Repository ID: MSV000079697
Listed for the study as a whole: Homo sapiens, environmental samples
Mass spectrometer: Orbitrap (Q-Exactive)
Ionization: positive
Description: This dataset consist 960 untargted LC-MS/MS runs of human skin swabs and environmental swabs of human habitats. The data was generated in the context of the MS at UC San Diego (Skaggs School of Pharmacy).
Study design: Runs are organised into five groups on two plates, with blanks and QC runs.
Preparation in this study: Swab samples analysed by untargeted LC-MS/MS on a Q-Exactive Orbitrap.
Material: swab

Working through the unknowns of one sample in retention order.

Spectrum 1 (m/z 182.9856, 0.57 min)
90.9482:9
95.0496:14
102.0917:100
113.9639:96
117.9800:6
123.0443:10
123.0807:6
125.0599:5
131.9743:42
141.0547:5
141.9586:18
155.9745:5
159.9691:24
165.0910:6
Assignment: Reads as iron adduct ion (FeC5H7N2O2+). Estimated probability 0.70.

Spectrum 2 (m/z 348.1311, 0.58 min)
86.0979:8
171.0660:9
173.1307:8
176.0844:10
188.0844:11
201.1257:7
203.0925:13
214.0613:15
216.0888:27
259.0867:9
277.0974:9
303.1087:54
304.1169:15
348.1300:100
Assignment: Likely Kinetin Riboside, OCC1OC(n2cnc3c(NCc4ccco4)ncnc32)C(O)C1O or a close isomer (C15H17N5O5, [M+H]+). Estimated probability 0.89.
Possible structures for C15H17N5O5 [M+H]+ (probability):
  Kinetin Riboside, OCC1OC(n2cnc3c(NCc4ccco4)ncnc32)C(O)C1O, p=0.47
  CC#Cc1nc(N)c2c(C(N)=O)cn(C3OC(CO)C(O)C3O)c2n1, p=0.06
  none of these, p=0.47
Peaks:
  176.0844: C11H12O2+•
  188.0844: C12H12O2+•
  201.1257: C12H15N3+•
  214.0613: C11H8N3O2+
  216.0888: C10H10N5O+
  259.0867: C15H9N5+•
  277.0974: C15H11N5O+•
  303.1087: C14H15N4O4+ loss of CH3NO
  304.1169: C14H16N4O4+•
  348.1300: precursor

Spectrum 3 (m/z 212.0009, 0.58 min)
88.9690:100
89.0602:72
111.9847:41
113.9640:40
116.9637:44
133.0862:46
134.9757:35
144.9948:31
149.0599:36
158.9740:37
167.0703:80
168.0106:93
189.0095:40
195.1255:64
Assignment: Reads as iron adduct ion (FeC7H10NO3+). A better scan would help confirm this. Estimated probability 0.91.

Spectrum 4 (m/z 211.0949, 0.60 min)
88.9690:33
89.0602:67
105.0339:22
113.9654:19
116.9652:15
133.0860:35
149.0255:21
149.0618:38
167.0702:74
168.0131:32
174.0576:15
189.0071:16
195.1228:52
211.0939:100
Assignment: Tentative composition C9H16NaO4+. A better scan would help confirm this.

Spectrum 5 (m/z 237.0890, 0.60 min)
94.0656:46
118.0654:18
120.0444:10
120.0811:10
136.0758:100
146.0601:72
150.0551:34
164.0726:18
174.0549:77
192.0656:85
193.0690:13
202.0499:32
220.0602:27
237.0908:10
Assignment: Reads as calcium adduct ion (CaC7H19NO5+). Estimated probability 0.56.

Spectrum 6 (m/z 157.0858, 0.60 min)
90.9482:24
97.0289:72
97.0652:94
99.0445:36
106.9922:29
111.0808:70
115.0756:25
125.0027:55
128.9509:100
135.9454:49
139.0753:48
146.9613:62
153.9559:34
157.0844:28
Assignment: Ion C8H13O3+, likely [M+H]+ of C8H12O3; structure open. Some main peaks are unassigned, so the spectrum may be mixed.

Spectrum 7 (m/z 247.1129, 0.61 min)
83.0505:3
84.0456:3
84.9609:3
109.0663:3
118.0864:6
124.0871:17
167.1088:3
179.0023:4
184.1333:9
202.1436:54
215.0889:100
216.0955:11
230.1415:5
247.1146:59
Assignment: Fragments with one fitting formula: 118.0864 C5H12NO2+. No confident formula. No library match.

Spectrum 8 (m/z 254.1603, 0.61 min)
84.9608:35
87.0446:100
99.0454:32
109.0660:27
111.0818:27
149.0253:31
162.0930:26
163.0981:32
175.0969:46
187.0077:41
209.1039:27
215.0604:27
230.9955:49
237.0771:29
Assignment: Ion formula C10H24NO6+; adduct and structure open. A better scan would help confirm this.

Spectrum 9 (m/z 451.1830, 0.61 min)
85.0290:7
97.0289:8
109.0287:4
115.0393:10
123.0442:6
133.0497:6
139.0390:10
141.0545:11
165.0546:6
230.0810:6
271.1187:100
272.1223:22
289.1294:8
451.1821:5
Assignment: Losses from the precursor: C6H12O6 to 271.1187. Fragments with one fitting formula: 115.0393 C5H7O3+, 97.0289 C5H5O2+, 85.0290 C4H5O2+. Formula candidates: C20H27N4O8+ 0.16. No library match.

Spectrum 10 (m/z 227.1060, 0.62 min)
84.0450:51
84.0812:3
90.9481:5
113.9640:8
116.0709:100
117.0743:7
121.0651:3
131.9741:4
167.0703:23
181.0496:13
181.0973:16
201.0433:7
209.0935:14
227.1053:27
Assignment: Tentative composition C15H15O2+. This spectrum alone may not be enough to confirm it. Some main peaks are unassigned, so the spectrum may be mixed.

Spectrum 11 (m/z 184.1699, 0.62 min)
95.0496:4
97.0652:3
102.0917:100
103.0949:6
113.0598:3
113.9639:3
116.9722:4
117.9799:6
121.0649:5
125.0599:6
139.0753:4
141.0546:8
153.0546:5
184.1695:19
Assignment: Ion C11H22NO+, likely [M+H]+ of C11H21NO; structure open. Estimated probability 0.75.
Peaks:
  95.0496: C6H7O+ loss of C5H15N
  102.0917: C5H12NO+ loss of C6H10
  184.1695: precursor

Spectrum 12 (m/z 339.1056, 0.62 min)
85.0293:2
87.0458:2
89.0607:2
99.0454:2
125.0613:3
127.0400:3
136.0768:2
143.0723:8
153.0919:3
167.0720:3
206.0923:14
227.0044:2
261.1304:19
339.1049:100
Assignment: Ion formula C14H20NaO8+; adduct and structure open. A better scan would help confirm this.

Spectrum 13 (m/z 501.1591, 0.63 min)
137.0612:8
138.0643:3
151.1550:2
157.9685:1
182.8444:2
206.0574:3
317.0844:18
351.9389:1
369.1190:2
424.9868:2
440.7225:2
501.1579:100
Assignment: Ion C20H30NaO13+, likely [M+Na]+ of C20H30O13; structure open. Class: Organooxygen compounds. A better scan would help confirm this. Estimated probability 0.91.
Peaks:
  206.0574: C11H10O4+•
  317.0844: C11H18NaO9+
  369.1190: C17H21O9+
  501.1579: precursor

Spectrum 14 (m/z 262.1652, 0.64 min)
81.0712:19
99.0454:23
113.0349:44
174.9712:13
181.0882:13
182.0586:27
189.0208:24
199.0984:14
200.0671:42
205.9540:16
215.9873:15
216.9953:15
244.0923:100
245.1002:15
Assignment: Ion formula C12H24NO5+; adduct and structure open. A better scan would help confirm this. Some main peaks are unassigned, so the spectrum may be mixed.

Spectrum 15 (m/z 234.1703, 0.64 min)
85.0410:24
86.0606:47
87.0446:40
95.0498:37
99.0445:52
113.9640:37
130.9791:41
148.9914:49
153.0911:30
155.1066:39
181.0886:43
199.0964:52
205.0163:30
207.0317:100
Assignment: Tentative composition C11H24NO4+. Some main peaks are unassigned, so the spectrum may be mixed.
